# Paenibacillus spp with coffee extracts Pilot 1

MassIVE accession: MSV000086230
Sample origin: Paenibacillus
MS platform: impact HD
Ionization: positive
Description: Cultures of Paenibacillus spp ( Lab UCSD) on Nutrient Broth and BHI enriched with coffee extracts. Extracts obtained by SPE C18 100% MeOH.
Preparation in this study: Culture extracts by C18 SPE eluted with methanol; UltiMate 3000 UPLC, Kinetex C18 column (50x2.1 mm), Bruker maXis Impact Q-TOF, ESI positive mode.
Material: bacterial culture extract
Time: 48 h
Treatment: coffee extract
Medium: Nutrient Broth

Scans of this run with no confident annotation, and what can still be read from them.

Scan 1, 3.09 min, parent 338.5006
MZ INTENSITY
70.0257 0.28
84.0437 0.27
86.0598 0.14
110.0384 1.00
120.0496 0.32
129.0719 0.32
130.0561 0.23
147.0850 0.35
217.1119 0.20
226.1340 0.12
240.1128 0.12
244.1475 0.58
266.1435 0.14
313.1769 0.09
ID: By mass alone: 86.0598 C4H8NO+, 84.0437 C4H6NO+. Commonly read as 84.0437 (glutamate or glutamine fragment), though other structures fit. No formula scored well. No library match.

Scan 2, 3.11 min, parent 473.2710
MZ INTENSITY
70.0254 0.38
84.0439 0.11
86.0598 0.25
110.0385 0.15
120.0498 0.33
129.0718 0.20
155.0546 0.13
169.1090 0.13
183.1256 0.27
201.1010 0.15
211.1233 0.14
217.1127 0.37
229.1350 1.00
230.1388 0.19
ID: By mass alone: 86.0598 C4H8NO+, 84.0439 C4H6NO+. No formula scored well. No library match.

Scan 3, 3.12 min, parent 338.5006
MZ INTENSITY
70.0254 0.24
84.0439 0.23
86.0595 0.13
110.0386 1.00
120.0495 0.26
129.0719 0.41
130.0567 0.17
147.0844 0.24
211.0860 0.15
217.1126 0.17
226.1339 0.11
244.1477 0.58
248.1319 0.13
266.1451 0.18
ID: By mass alone: 86.0595 C4H8NO+, 84.0439 C4H6NO+. Commonly read as 84.0439 (glutamate or glutamine fragment), though other structures fit. No formula scored well. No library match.

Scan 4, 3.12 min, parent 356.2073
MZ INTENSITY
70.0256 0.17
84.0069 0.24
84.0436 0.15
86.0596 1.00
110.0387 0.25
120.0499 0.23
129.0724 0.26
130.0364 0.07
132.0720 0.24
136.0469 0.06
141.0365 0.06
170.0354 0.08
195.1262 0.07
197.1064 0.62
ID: By mass alone: 86.0596 C4H8NO+, 84.0436 C4H6NO+. Commonly read as 84.0436 (glutamate or glutamine fragment), though other structures fit. No formula scored well. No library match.

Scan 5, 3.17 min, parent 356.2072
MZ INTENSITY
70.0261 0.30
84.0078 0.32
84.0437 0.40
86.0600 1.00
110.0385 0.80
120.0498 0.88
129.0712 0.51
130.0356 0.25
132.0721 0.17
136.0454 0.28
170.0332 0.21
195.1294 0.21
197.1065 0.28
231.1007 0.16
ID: By mass alone: 86.0600 C4H8NO+, 84.0437 C4H6NO+, 84.0078 C3H2NO2+. Commonly read as 84.0437 (glutamate or glutamine fragment), though other structures fit. No formula scored well. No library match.

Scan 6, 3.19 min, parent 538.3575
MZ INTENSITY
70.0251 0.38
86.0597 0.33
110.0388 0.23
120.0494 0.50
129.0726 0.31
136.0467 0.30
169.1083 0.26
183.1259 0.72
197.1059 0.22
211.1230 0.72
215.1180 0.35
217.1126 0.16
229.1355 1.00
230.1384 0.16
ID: By mass alone: 169.1083 C7H13N4O+, 86.0597 C4H8NO+. No formula scored well. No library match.

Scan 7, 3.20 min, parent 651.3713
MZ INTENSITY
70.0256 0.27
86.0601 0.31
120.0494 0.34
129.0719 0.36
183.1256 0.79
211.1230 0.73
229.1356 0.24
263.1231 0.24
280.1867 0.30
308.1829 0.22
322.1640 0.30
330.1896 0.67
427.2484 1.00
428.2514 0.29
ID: By mass alone: 86.0601 C4H8NO+. No formula scored well. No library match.

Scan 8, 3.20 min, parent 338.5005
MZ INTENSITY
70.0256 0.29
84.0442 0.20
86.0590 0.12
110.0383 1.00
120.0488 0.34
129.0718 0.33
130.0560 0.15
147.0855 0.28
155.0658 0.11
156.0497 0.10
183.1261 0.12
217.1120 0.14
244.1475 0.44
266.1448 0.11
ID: By mass alone: 84.0442 C4H6NO+. Commonly read as 84.0442 (glutamate or glutamine fragment), though other structures fit. No formula scored well. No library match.

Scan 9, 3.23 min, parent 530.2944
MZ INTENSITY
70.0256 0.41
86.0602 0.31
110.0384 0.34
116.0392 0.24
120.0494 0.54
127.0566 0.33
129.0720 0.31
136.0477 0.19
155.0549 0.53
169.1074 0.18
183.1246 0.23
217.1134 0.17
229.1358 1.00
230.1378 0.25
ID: By mass alone: 86.0602 C4H8NO+. No formula scored well. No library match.

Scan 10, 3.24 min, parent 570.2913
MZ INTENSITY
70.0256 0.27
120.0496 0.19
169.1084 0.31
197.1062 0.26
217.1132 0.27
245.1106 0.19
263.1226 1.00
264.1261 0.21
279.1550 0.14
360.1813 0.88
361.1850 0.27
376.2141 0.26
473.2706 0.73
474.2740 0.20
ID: By mass alone: 169.1084 C7H13N4O+. No formula scored well. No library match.

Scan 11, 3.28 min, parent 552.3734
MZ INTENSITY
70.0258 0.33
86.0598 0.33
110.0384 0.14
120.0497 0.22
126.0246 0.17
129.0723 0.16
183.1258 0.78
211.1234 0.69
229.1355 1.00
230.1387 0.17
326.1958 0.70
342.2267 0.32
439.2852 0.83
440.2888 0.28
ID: By mass alone: 86.0598 C4H8NO+. No formula scored well. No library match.

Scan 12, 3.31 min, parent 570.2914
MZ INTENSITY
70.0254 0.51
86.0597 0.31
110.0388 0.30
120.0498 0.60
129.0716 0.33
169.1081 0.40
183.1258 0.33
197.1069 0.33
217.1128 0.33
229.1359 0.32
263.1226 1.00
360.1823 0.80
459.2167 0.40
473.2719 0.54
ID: By mass alone: 169.1081 C7H13N4O+, 86.0597 C4H8NO+. No formula scored well. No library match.

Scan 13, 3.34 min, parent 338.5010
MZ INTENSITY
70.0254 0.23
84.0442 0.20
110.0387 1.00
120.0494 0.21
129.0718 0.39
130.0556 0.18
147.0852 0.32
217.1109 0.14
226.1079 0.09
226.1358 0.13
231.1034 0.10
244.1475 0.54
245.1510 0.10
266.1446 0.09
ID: By mass alone: 84.0442 C4H6NO+. Commonly read as 84.0442 (glutamate or glutamine fragment), though other structures fit. No formula scored well. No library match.

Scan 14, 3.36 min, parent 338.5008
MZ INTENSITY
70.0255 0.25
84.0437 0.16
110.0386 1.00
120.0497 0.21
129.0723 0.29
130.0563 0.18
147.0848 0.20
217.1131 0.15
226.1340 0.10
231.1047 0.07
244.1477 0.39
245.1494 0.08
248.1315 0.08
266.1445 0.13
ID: By mass alone: 84.0437 C4H6NO+. Commonly read as 84.0437 (glutamate or glutamine fragment), though other structures fit. No formula scored well. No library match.

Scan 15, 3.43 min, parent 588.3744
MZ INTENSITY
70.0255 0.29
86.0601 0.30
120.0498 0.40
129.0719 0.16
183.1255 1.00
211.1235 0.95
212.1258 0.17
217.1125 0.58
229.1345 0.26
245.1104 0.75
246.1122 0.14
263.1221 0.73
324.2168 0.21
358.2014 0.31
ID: By mass alone: 86.0601 C4H8NO+. No formula scored well. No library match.

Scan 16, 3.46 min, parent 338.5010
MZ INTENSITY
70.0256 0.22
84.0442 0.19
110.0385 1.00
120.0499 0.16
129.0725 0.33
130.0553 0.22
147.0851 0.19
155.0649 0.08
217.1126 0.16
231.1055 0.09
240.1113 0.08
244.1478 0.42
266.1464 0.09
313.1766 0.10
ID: By mass alone: 84.0442 C4H6NO+. Commonly read as 84.0442 (glutamate or glutamine fragment), though other structures fit. No formula scored well. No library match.

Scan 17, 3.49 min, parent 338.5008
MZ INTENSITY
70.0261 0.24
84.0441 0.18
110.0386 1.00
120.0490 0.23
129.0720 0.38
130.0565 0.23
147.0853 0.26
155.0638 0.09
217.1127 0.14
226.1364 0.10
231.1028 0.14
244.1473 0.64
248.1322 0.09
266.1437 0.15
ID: By mass alone: 84.0441 C4H6NO+. Commonly read as 84.0441 (glutamate or glutamine fragment), though other structures fit. No formula scored well. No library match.

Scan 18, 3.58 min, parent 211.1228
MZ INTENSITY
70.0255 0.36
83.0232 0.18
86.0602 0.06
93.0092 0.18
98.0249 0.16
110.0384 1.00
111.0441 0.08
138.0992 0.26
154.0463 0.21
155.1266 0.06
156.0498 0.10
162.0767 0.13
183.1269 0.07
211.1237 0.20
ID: No formula scored well. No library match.

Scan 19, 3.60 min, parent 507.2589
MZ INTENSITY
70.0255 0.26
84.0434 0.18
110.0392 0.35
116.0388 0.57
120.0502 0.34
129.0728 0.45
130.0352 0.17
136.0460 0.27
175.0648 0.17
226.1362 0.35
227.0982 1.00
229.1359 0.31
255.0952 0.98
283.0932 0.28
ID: No formula scored well. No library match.

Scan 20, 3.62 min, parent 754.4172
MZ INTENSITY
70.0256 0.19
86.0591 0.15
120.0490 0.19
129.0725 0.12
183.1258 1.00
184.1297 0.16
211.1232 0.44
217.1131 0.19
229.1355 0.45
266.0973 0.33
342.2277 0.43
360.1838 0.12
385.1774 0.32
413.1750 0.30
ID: No formula scored well. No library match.

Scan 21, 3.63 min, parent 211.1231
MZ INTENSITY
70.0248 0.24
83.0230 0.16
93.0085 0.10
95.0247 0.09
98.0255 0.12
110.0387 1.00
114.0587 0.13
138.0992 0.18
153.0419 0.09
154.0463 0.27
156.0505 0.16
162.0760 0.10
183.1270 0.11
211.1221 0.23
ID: Losses from the precursor: CO to 183.1270. No formula scored well. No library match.

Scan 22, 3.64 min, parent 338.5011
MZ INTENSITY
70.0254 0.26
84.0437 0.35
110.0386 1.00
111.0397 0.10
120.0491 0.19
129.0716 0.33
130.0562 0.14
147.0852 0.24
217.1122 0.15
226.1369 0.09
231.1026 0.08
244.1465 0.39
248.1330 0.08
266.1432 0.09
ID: By mass alone: 84.0437 C4H6NO+. Commonly read as 84.0437 (glutamate or glutamine fragment), though other structures fit. No formula scored well. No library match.

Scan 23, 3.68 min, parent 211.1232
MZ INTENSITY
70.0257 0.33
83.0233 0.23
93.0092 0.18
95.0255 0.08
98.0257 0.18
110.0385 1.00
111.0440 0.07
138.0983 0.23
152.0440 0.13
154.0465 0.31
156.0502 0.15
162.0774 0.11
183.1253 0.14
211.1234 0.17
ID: No formula scored well. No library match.

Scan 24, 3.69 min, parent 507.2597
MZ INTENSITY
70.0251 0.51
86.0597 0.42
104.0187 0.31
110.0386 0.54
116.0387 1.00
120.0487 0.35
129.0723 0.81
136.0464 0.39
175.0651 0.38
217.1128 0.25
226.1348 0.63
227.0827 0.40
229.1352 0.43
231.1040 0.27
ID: By mass alone: 86.0597 C4H8NO+. No formula scored well. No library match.

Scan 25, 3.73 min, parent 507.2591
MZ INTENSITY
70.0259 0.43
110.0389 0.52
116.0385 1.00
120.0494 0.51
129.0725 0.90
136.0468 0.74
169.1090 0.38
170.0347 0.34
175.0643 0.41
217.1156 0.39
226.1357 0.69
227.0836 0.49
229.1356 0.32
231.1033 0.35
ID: No formula scored well. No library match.

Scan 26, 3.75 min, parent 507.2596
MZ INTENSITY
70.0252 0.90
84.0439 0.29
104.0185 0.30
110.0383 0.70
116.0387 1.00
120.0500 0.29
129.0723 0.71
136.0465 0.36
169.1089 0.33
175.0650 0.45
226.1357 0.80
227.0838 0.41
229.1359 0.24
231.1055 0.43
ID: By mass alone: 84.0439 C4H6NO+. Commonly read as 84.0439 (glutamate or glutamine fragment), though other structures fit. No formula scored well. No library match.

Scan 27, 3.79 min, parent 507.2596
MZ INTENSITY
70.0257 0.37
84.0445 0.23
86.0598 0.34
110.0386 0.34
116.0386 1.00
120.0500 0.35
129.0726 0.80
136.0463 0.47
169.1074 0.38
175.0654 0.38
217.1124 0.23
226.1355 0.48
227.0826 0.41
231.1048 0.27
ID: By mass alone: 86.0598 C4H8NO+, 84.0445 C4H6NO+. Commonly read as 84.0445 (glutamate or glutamine fragment), though other structures fit. No formula scored well. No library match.

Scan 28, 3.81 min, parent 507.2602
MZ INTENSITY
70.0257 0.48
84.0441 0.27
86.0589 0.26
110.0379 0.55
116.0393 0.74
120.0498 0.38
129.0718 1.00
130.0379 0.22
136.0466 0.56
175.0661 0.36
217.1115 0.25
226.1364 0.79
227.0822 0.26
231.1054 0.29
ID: By mass alone: 84.0441 C4H6NO+. Commonly read as 84.0441 (glutamate or glutamine fragment), though other structures fit. No formula scored well. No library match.

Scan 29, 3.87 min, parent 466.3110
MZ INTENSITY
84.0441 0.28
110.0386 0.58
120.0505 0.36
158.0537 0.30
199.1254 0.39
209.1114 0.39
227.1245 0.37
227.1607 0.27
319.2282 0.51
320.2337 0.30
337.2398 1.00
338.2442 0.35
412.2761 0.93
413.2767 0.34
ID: By mass alone: 84.0441 C4H6NO+. Commonly read as 84.0441 (glutamate or glutamine fragment), though other structures fit. No formula scored well. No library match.
